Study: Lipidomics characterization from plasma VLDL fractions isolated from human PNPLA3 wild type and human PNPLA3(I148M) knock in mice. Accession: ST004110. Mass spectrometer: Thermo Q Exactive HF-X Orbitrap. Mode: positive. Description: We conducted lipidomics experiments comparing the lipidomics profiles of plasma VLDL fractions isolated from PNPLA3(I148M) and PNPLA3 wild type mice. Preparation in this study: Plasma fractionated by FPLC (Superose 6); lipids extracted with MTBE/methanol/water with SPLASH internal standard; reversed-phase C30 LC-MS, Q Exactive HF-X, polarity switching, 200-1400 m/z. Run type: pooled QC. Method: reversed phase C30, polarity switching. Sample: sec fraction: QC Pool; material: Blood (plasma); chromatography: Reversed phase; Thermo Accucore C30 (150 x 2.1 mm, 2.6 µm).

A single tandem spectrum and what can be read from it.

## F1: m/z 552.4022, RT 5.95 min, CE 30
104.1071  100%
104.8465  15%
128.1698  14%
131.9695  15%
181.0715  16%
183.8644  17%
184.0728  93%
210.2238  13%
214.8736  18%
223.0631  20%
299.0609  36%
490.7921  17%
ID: A weak lead: LPC 20:0, C28H58NO7P, [M+H]+. Confidence 0.56. The spectrum may be mixed.
Fragment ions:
104.1071 C5H14NO+
184.0728 C5H15NO4P+
